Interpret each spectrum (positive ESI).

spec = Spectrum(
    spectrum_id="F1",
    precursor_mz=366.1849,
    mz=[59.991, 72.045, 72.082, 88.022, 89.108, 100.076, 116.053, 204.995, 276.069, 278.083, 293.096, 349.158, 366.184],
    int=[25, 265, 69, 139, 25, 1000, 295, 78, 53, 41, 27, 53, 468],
    ion=["", "C3H6NO+", "C4H10N+", "C3H6NS+", "", "C5H10NO+", "C5H10NS+", "", "", "", "", "C18H25N2O3S+ loss of NH3", "C18H28N3O3S+ precursor"]
)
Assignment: C18H28N3O3S+; most likely C18H27N3O3S as [M+H]+. No structure assigned. Collision energy 27.5.

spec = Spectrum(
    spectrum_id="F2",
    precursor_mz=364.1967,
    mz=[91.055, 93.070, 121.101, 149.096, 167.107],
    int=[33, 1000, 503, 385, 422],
    ion=["", "C7H9+", "C9H13+", "C10H13O+", "C10H15O2+"]
)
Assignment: [M+NH4]+ of C16H26O8; a weak lead is CC(=CCO)CCC=C(C)C(=O)OC1OC(CO)C(O)C(O)C1O or something close to it. Likely class: Prenol lipids. Collision energy 27.5.

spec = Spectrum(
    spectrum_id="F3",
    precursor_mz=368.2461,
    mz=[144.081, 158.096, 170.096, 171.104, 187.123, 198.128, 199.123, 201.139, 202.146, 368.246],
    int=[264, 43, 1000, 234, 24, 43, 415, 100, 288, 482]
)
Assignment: Candidate ion formulas, none certain: C20H35ClN3O+ (score 0.09, explains 100%). Small ions: 144.081 C10H10N+. Collision energy 27.5.

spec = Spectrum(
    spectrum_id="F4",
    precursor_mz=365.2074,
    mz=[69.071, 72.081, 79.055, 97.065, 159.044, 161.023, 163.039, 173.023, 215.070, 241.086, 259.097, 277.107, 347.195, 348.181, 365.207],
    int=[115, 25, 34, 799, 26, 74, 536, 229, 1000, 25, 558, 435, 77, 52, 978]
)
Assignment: Candidate ion formulas, none certain: C19H29N2O5+ (score 0.91, explains 60%). Top candidate: [M+H]+ of C19H28N2O5. Assuming C19H29N2O5+: main product ions: 348.181 C19H26NO5+, 277.107 C15H17O5+, 163.039 C9H7O3+, 161.023 C9H5O3+, 97.065 C6H9O+, 69.071 C5H9+. Collision energy 27.5.

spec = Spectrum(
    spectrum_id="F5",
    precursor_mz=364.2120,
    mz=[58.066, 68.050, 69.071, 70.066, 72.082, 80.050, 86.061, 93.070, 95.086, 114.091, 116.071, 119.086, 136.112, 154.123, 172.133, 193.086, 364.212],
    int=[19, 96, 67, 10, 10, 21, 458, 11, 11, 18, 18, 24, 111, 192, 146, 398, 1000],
    ion=["C3H8N+", "C4H6N+", "C5H9+", "", "", "C5H6N+", "C4H8NO+", "", "", "", "", "C9H11+", "C9H14N+", "C9H16NO+", "C9H18NO2+", "C11H13O3+", "C20H30NO5+ precursor"]
)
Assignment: C20H30NO5+; most likely C20H29NO5 as [M+H]+. No structure assigned. Collision energy 27.5.

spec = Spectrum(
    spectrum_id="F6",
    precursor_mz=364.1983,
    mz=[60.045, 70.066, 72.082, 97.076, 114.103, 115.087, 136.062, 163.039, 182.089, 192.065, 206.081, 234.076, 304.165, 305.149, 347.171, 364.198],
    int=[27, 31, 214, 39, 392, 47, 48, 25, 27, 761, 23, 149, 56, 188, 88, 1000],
    ion=["", "C4H8N+", "C4H10N+", "C5H9N2+", "C5H12N3+", "C5H11N2O+", "C5H6N5+", "", "", "C10H10NO3+", "", "C12H12NO4+", "C16H22N3O3+ loss of CH4N2O", "", "C17H23N4O4+ loss of NH3", "C17H26N5O4+ precursor"]
)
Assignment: Ion formula probably C17H26N5O4+. Collision energy 27.5.

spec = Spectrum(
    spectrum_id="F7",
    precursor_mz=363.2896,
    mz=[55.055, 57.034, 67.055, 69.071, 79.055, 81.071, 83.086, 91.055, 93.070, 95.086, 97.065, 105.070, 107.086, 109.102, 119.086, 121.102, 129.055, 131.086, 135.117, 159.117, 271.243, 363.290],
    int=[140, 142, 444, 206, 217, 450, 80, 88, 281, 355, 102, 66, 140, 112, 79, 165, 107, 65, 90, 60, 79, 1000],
    ion=["C4H7+", "C3H5O+", "C5H7+", "C5H9+", "C6H7+", "C6H9+", "C6H11+", "C7H7+", "C7H9+", "C7H11+", "C6H9O+", "C8H9+", "C8H11+", "C8H13+", "C9H11+", "C9H13+", "C6H9O3+", "C10H11+", "C10H15+", "C12H15+", "C20H31+ loss of C3H8O3", "C23H39O3+ precursor"]
)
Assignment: C23H39O3+; most likely C23H40O4 as [M+H-H2O]+. No structure assigned. Collision energy 27.5.

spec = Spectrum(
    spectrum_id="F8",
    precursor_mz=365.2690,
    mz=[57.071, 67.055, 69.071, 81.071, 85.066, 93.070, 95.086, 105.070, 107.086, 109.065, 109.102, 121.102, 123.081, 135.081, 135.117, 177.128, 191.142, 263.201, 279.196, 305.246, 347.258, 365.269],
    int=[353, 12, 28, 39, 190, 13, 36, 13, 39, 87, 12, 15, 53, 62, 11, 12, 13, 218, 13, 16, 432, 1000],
    ion=["C4H9+", "", "C5H9+", "C6H9+", "C5H9O+", "", "C7H11+", "", "C8H11+", "C7H9O+", "", "", "C8H11O+", "C9H11O+", "", "", "", "C17H27O2+", "", "", "C22H35O3+ loss of H2O", "C22H37O4+ precursor"]
)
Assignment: C22H37O4+; most likely C22H36O4 as [M+H]+. No structure assigned. Collision energy 27.5.

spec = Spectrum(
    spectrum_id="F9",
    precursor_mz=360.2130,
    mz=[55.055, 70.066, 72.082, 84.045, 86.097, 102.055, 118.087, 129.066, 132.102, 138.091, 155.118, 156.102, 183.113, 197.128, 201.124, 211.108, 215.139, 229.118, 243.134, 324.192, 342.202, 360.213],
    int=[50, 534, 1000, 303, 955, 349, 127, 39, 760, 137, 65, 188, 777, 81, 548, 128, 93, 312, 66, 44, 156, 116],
    ion=["C4H7+", "C4H8N+", "C4H10N+", "C4H6NO+", "C5H12N+", "C4H8NO2+", "C5H12NO2+", "", "C6H14NO2+", "C8H12NO+", "C8H15N2O+", "C8H14NO2+", "C9H15N2O2+", "C10H17N2O2+", "C9H17N2O3+", "C10H15N2O3+", "C10H19N2O3+", "C10H17N2O4+", "C11H19N2O4+", "C16H26N3O4+ loss of 2 H2O", "", "C16H30N3O6+ precursor"]
)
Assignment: [M+H]+ of C16H29N3O6; a weak lead is Glu-Val-Leu, CC(C)CC(NC(=O)C(NC(=O)C(N)CCC(=O)O)C(C)C)C(=O)O or something close to it. Likely class: Polypeptides. Collision energy 27.5.
Chance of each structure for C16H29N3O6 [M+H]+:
Glu-Val-Ile, CCC(C)C(NC(=O)C(NC(=O)C(N)CCC(=O)O)C(C)C)C(=O)O: 0.30
Glu-Val-Leu, CC(C)CC(NC(=O)C(NC(=O)C(N)CCC(=O)O)C(C)C)C(=O)O: 0.10
none of these: 0.60

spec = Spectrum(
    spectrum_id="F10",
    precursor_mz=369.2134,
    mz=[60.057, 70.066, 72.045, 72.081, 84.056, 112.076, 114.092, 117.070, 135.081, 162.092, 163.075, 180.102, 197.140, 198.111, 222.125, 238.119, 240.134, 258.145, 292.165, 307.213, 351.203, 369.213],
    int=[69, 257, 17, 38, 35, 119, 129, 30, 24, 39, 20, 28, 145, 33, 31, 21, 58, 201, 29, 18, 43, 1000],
    ion=["", "C4H8N+", "C3H6NO+", "C4H10N+", "C3H6N3+", "C6H10NO+", "C6H12NO+", "C9H9+", "C9H11O+", "C10H12NO+", "C10H11O2+", "C10H14NO2+", "C9H17N4O+", "C8H14N4O2+•", "", "C11H16N3O3+", "C11H18N3O3+", "C11H20N3O4+", "C15H22N3O3+ loss of C2H7NO2", "C16H27N4O2+ loss of CH2O3", "C17H27N4O4+ loss of H2O", "C17H29N4O5+ precursor"]
)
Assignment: C17H29N4O5+; most likely C17H28N4O5 as [M+H]+. No structure assigned. Collision energy 27.5.

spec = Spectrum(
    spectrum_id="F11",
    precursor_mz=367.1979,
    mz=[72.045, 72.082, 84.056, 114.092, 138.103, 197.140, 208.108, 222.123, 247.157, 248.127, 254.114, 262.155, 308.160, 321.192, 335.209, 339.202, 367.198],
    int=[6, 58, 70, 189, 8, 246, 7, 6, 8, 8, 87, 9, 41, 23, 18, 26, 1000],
    ion=["", "C4H10N+", "C3H6N3+", "C6H12NO+", "", "C9H17N4O+", "", "", "", "", "C11H16N3O4+", "", "", "C16H25N4O3+ loss of CH2O2", "", "", "C17H27N4O5+ precursor"]
)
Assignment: Ion formula probably C17H27N4O5+. Collision energy 27.5.

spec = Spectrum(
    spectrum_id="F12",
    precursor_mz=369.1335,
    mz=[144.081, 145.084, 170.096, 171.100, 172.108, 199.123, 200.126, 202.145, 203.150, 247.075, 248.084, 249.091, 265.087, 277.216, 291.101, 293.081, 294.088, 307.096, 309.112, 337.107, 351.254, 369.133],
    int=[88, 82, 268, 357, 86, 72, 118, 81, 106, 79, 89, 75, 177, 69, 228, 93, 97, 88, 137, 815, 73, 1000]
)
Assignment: Neutral losses: CH4O to 337.107, C2H4O2 to 309.112. Small ions: 170.096 C12H12N+, 144.081 C10H10N+. Collision energy 27.5.

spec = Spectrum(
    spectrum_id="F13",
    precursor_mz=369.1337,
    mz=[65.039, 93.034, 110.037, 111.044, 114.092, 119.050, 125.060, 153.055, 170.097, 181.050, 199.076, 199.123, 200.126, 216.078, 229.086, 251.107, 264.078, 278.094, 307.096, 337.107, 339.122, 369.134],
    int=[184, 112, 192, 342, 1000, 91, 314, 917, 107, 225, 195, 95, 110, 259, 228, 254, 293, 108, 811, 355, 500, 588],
    ion=["C5H5+", "C6H5O+", "C6H6O2+•", "C6H7O2+", "", "C8H7O+", "C7H9O2+", "C8H9O3+", "", "C9H9O4+", "C13H11O2+", "", "", "C13H12O3+•", "C14H13O3+", "C17H15O2+", "C17H12O3+•", "C18H14O3+•", "C19H15O4+ loss of C2H6O2", "C20H17O5+ loss of CH4O", "", "C21H21O6+ precursor"]
)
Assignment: C21H21O6+; most likely C21H20O6 as [M+H]+. No structure assigned. Collision energy 27.5.

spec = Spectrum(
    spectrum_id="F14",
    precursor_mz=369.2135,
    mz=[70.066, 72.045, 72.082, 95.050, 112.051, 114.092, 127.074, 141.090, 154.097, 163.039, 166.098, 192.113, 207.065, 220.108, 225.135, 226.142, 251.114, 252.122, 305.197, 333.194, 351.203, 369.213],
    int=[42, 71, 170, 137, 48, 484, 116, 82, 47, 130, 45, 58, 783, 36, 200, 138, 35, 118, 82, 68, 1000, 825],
    ion=["C4H8N+", "C3H6NO+", "C4H10N+", "C6H7O+", "C4H6N3O+", "C6H12NO+", "", "", "C7H12N3O+", "C9H7O3+", "C8H12N3O+", "C10H14N3O+", "C11H11O4+", "", "C10H17N4O2+", "C10H18N4O2+•", "", "C11H16N4O3+•", "C16H25N4O2+ loss of CH2O2 + H2O", "C17H25N4O3+ loss of 2 H2O", "C17H27N4O4+ loss of H2O", "C17H29N4O5+ precursor"]
)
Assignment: C17H29N4O5+; most likely C17H28N4O5 as [M+H]+. No structure assigned. Collision energy 27.5.

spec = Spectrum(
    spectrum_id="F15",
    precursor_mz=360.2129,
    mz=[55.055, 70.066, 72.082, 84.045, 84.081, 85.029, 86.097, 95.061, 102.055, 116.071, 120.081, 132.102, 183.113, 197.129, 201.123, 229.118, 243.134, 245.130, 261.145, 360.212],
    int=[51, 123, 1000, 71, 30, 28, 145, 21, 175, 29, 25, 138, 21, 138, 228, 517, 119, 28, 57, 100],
    ion=["C4H7+", "C4H8N+", "C4H10N+", "C4H6NO+", "", "", "C5H12N+", "", "C4H8NO2+", "", "", "C6H14NO2+", "", "C10H17N2O2+", "C9H17N2O3+", "C10H17N2O4+", "C11H19N2O4+", "", "C11H21N2O5+ loss of C5H9NO", "C16H30N3O6+ precursor"]
)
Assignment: C16H30N3O6+; most likely C16H29N3O6 as [M+H]+. No structure assigned. Collision energy 27.5.
Chance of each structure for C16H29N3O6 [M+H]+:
Val-Glu-Ile, CCC(C)C(NC(=O)C(CCC(=O)O)NC(=O)C(N)C(C)C)C(=O)O: 0.07
Glu-Val-Ile, CCC(C)C(NC(=O)C(NC(=O)C(N)CCC(=O)O)C(C)C)C(=O)O: 0.03
none of these: 0.90

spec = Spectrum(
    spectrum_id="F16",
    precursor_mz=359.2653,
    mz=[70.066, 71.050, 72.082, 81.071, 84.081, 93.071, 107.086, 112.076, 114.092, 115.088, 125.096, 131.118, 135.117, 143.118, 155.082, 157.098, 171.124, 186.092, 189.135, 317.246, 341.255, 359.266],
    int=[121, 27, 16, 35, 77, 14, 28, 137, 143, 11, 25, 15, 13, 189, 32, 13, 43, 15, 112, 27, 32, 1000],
    ion=["C4H8N+", "C4H7O+", "C4H10N+", "C6H9+", "C5H10N+", "C7H9+", "C8H11+", "C6H10NO+", "C6H12NO+", "C5H11N2O+", "C8H13O+", "C6H15N2O+", "C10H15+", "C7H15N2O+", "C7H11N2O2+", "C7H13N2O2+", "C7H15N4O+", "C12H12NO+", "C7H17N4O2+", "", "C17H33N4O3+ loss of H2O", "C17H35N4O4+ precursor"]
)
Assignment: Ion formula probably C17H35N4O4+. Collision energy 27.5.

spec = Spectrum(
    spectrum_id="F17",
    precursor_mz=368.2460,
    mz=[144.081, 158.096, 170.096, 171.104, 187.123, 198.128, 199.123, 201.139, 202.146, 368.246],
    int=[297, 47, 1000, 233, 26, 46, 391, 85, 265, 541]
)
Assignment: Small ions: 144.081 C10H10N+. Collision energy 27.5.

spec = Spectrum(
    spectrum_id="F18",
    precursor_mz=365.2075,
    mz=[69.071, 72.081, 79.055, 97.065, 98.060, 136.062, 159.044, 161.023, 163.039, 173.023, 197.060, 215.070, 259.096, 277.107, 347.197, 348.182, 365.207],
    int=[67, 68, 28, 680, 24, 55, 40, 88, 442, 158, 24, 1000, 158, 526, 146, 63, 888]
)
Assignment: Candidate ion formulas, none certain: C19H29N2O5+ (score 0.93, explains 71%). Top candidate: [M+H]+ of C19H28N2O5. Assuming C19H29N2O5+: main product ions: 348.182 C19H26NO5+, 347.197 C19H27N2O4+, 277.107 C15H17O5+, 163.039 C9H7O3+, 161.023 C9H5O3+, 159.044 C10H7O2+, 136.062 C4H10NO4+, 97.065 C6H9O+, 72.081 C4H10N+, 69.071 C5H9+. Neutral losses: H2O to 347.197. Collision energy 27.5.

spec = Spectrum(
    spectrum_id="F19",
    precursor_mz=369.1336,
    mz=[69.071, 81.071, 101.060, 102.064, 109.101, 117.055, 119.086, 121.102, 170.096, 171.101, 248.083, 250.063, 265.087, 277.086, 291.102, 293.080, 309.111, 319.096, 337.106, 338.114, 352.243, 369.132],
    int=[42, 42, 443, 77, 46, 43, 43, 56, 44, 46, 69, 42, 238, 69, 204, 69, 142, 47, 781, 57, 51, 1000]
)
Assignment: Ion formula probably C21H21O6+. Collision energy 27.5.

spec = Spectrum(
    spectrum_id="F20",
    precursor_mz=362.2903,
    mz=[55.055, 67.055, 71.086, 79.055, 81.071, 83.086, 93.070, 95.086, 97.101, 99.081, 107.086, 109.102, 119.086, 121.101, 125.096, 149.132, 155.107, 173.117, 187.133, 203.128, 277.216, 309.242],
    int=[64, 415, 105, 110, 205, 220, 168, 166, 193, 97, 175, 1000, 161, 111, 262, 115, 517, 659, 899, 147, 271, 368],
    ion=["C4H7+", "C5H7+", "C5H11+", "C6H7+", "C6H9+", "C6H11+", "C7H9+", "C7H11+", "C7H13+", "C6H11O+", "C8H11+", "C8H13+", "C9H11+", "C9H13+", "C8H13O+", "C11H17+", "C9H15O2+", "C9H17O3+", "C10H19O3+", "C10H19O4+", "C18H29O2+ loss of CH11NO3", "C19H33O3+ loss of 2 H2O + NH3"]
)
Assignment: C19H40NO5+; most likely C19H36O5 as [M+NH4]+. No structure assigned. Likely class: Fatty Acyls. Collision energy 27.5.

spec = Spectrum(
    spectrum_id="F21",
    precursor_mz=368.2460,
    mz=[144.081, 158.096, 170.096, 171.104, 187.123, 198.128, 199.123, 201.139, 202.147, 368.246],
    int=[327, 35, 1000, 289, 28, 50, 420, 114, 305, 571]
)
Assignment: Small ions: 144.081 C10H10N+. Collision energy 27.5.

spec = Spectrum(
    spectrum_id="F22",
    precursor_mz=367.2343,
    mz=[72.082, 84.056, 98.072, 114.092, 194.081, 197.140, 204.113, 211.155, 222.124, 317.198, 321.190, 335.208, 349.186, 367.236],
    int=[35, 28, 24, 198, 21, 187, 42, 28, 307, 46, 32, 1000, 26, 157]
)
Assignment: Candidate ion formulas, none certain: C18H31N4O4+ (score 0.52, explains 86%). Top candidate: [M+H]+ of C18H30N4O4. Assuming C18H31N4O4+: assigned ions: 335.208 C17H27N4O3+, 317.198 C17H25N4O2+, 222.124 C11H16N3O2+, 204.113 C11H14N3O+, 197.140 C9H17N4O+, 114.092 C6H12NO+. Neutral losses: CH4O to 335.208. Collision energy 27.5.

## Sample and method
Species named by the depositors: Selaginella moellendorffii
Mass spectrometer: Q Exactive
Project: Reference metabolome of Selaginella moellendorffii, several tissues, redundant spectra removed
